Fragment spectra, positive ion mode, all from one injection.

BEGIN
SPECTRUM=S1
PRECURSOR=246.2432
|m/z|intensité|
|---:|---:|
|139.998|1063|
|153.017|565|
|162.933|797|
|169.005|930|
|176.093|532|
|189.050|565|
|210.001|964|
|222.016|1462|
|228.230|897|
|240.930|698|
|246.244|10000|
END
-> C14H32NO2+; most likely C14H31NO2 as [M+H]+. No structure assigned. Eluted at 254 s.

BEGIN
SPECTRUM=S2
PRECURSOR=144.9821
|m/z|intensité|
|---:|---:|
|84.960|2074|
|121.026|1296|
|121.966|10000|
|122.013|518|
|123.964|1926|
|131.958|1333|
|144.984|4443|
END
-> Reads as inorganic or metal-containing ion. Eluted at 257 s.

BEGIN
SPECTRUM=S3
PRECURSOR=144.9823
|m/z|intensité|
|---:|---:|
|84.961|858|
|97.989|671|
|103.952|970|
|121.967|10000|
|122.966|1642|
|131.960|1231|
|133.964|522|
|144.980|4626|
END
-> Reads as inorganic or metal-containing ion. Eluted at 259 s.

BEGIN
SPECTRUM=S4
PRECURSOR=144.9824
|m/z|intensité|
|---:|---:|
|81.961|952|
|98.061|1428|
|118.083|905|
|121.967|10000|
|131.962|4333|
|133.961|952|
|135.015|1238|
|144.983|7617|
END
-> Ion formula probably C5H2N2NaS+. A better scan would help confirm this. Some main peaks are unassigned, so the spectrum may be mixed. Eluted at 265 s.

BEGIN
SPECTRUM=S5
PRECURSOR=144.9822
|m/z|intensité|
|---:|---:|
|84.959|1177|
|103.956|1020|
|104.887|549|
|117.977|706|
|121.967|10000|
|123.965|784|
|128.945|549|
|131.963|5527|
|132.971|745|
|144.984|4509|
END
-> Reads as inorganic or metal-containing ion. Eluted at 266 s.

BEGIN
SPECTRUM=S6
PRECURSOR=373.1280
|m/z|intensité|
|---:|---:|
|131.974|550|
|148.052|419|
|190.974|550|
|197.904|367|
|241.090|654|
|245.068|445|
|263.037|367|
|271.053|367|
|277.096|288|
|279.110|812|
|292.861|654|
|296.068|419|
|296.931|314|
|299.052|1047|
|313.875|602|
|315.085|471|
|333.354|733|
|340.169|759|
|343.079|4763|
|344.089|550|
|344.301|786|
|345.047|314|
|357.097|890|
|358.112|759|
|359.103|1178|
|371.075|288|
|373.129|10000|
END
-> C20H21O7+; most likely C20H20O7 as [M+H]+. No structure assigned. Eluted at 269 s.

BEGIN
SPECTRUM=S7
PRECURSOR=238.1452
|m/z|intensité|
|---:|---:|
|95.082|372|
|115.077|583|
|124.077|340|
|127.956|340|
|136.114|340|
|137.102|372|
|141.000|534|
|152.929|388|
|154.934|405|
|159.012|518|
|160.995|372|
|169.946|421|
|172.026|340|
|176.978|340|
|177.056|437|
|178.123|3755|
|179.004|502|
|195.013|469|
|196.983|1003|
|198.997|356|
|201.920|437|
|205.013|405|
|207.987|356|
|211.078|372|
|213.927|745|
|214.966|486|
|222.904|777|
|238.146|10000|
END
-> Neutral losses: C2H4O2 to 178.123. Formula: undetermined. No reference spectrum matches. Eluted at 281 s.

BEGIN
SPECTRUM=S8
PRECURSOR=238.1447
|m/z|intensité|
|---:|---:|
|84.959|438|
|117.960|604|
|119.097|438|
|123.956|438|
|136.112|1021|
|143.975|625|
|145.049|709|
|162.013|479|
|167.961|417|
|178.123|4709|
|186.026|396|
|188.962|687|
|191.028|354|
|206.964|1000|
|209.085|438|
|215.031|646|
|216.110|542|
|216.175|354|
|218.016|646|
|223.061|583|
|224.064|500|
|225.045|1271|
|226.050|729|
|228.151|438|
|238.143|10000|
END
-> The ion is C13H20NO3+. A better scan would help confirm this. Eluted at 289 s.

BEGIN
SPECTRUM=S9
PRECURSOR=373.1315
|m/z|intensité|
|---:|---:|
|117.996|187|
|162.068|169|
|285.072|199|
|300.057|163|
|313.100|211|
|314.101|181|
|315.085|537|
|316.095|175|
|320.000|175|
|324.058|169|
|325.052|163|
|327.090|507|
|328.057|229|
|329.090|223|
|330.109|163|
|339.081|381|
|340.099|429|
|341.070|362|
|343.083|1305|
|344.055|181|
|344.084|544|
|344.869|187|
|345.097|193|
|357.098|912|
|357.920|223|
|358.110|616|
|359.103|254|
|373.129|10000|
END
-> The ion is C20H21O7+. A better scan would help confirm this. Eluted at 290 s.

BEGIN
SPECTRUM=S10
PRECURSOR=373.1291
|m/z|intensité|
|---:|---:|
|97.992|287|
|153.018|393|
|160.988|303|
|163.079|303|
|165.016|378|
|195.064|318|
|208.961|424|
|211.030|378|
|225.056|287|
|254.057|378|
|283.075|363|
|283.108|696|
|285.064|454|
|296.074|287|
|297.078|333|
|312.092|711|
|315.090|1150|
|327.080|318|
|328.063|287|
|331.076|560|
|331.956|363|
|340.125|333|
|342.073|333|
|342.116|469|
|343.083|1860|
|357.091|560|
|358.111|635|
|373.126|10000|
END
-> C20H21O7+; most likely C20H20O7 as [M+H]+. No structure assigned. Eluted at 293 s.

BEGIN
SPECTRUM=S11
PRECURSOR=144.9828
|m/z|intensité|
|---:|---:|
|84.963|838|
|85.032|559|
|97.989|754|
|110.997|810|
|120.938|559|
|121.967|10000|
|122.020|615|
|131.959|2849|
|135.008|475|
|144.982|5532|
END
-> Ion formula probably C5H2N2NaS+. A better scan would help confirm this. Some main peaks are unassigned, so the spectrum may be mixed. Eluted at 300 s.

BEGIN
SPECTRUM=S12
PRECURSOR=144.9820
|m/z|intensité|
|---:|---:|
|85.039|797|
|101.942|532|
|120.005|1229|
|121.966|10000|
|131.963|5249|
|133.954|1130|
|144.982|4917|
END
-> Ion formula probably C5H2N2NaS+. A better scan would help confirm this. Some main peaks are unassigned, so the spectrum may be mixed. Eluted at 300 s.

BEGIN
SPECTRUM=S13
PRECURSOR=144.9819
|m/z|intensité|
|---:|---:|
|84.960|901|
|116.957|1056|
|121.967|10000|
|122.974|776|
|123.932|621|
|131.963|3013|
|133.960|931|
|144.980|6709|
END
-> Reads as inorganic or metal-containing ion. Eluted at 301 s.

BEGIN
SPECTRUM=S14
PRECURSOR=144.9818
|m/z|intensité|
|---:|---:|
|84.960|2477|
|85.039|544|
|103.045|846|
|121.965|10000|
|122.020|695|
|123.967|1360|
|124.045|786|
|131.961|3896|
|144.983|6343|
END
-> Ion formula probably C5H2N2NaS+. A better scan would help confirm this. Some main peaks are unassigned, so the spectrum may be mixed. Eluted at 303 s.

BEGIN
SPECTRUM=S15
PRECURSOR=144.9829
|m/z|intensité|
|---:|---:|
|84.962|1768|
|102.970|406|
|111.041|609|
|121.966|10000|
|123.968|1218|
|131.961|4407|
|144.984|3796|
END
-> Ion formula probably C5H2N2NaS+. A better scan would help confirm this. Some main peaks are unassigned, so the spectrum may be mixed. Eluted at 304 s.

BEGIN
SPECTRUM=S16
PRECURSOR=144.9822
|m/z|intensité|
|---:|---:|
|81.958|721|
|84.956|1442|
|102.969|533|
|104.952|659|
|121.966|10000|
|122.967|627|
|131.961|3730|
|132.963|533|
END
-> Reads as inorganic or metal-containing ion. Eluted at 306 s.

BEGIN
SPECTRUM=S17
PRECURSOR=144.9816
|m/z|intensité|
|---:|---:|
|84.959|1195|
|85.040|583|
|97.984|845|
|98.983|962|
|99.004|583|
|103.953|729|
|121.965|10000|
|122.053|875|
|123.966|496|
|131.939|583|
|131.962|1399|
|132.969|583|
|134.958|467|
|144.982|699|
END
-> Reads as iron adduct ion (FeC3H7NO2+). A better scan would help confirm this. Eluted at 310 s.

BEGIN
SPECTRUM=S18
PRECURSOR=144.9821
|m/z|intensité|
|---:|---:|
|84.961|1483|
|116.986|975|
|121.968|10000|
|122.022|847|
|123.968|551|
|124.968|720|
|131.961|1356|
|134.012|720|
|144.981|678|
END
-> Ion formula probably C5H2N2NaS+. A better scan would help confirm this. Some main peaks are unassigned, so the spectrum may be mixed. Eluted at 313 s.

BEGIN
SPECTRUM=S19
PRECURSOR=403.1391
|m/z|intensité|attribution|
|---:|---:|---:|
|163.076|133||
|183.029|153|C8H7O5+|
|211.023|211|C9H7O6+ loss of C12H16O2|
|212.029|133||
|259.062|164||
|327.087|330|C18H15O6+ loss of C3H8O2|
|343.077|142||
|355.086|122||
|357.066|130||
|373.093|2576|C19H17O8+ loss of C2H6|
|374.101|269||
|388.114|538||
|389.117|189||
|389.407|111||
|403.139|10000|precursor|
END
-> Tentatively Nobiletin, COc1ccc(-c2cc(=O)c3c(OC)c(OC)c(OC)c(OC)c3o2)cc1OC or a related isomer (C21H22O8, [M+H]+). Class: Flavonoids. Eluted at 317 s.
Possible structures for C21H22O8 [M+H]+ (probability): 0.23 Nobiletin, COc1ccc(-c2cc(=O)c3c(OC)c(OC)c(OC)c(OC)c3o2)cc1OC | 0.10 COc1ccc(OC)c(-c2cc(=O)c3c(OC)c(OC)c(OC)c(OC)c3o2)c1 | 0.04 Hexamethylquercetagetin, COc1ccc(-c2oc3cc(OC)c(OC)c(OC)c3c(=O)c2OC)cc1OC | 0.03 2-(2,4-dimethoxyphenyl)-5,6,7,8-tetramethoxychromen-4-one, COc1ccc(-c2cc(=O)c3c(OC)c(OC)c(OC)c(OC)c3o2)c(OC)c1 | 0.60 other

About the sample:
Source: Citrus sinensis
MS platform: maXis 4G
Sample: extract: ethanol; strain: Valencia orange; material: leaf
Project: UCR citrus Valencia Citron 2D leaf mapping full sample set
